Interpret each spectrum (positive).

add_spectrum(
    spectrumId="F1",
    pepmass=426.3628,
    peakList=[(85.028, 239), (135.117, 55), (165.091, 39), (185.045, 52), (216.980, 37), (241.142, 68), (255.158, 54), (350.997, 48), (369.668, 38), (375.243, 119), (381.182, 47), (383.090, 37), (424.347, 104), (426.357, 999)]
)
Small ions: 135.117 C10H15+, 85.028 C4H5O2+. No formula scored well. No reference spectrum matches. RT 6.4 min.

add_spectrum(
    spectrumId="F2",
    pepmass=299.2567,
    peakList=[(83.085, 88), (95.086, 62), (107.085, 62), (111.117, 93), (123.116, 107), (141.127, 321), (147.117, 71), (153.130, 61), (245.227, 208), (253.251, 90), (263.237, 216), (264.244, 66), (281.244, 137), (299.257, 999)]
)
C18H35O3+; most likely C18H34O3 as [M+H]+. No structure assigned. RT 6.4 min.
Possible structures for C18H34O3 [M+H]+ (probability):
- 10-Oxooctadecanoic acid, CCCCCCCCC(=O)CCCCCCCCC(=O)O, p=0.26
- FA 18:1+1O, CCCCCCCCC1OC1CCCCCCCC(=O)O, p=0.05
- not listed, p=0.69
Peak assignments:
- 83.085: C6H11+
- 95.086: C7H11+
- 107.085: C8H11+
- 111.117: C8H15+
- 141.127: C9H17O+
- 147.117: C11H15+
- 245.227: C18H29+
- 253.251: C17H33O+
- 263.237: C18H31O+
- 299.257: C18H35O3+ (precursor)

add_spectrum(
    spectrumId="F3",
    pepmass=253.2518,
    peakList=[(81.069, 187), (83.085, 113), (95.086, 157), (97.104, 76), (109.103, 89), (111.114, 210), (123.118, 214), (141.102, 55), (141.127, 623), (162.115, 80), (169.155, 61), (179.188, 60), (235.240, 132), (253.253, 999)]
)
C17H33O+; most likely C17H32O as [M+H]+. No structure assigned. RT 6.5 min.
Possible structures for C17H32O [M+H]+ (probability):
- 4-(4-pentylcyclohexyl)cyclohexan-1-ol, CCCCCC1CCC(C2CCC(O)CC2)CC1, p=0.06
- 2,5-dimethylpentadec-5-en-3-one, CCCCCCCCCC=C(C)CC(=O)C(C)C, p=0.04
- CCCCCC=CCC(=O)CCCCCCCC (in silico), p=0.04
- not listed, p=0.86
Peak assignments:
- 81.069: C6H9+
- 83.085: C6H11+
- 95.086: C7H11+
- 123.118: C9H15+
- 141.127: C9H17O+
- 253.253: C17H33O+ (precursor)

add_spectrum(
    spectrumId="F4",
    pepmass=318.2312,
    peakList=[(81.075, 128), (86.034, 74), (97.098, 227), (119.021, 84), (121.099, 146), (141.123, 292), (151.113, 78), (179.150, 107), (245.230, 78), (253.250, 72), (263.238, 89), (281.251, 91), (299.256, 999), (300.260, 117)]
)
No formula scored well. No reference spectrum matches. RT 6.5 min.

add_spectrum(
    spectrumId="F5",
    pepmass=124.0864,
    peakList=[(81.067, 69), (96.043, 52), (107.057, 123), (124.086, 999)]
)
Tentative composition C6H10N3+. RT 6.5 min.

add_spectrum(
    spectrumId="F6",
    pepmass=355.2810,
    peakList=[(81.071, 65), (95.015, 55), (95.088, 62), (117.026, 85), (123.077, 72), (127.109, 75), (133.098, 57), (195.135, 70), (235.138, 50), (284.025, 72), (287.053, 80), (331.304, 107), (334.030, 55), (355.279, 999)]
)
Tentative composition C19H40NaO4+. Another ion of the same compound would help confirm this. RT 6.5 min.

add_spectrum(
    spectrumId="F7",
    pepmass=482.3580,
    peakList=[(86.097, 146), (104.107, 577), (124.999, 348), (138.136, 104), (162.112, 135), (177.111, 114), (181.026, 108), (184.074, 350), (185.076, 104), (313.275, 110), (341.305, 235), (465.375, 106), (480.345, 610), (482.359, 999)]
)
Ion formula C24H53NO6P+; adduct and structure open. Class: Glycerophospholipids. This scan alone may not settle the call. RT 6.6 min.
Peak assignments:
- 86.097: C5H12N+
- 104.107: C5H14NO+
- 124.999: C2H6O4P+
- 162.112: C7H16NO3+
- 181.026: C5H10O5P+
- 313.275: C19H37O3+
- 341.305: C21H41O3+
- 482.359: C24H53NO6P+ (precursor)

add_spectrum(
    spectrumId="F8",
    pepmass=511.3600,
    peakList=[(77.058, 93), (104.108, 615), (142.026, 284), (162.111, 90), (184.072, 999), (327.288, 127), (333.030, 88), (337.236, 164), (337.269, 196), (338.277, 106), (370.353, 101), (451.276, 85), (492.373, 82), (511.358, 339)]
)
Small ions: 104.108 C5H14NO+. Possible markers: 104.108 (choline). No formula scored well. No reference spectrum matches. RT 6.6 min.

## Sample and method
Sample origin: Homo sapiens
Mass spectrometer: impact
Sample metadata: extract: ethanol-water (9:1); material: feces; clinical group: healthy; method: C18 reverse phase, ESI positive, Maxis Impact HD; time: day 2
Dataset: Malawi Legume Study
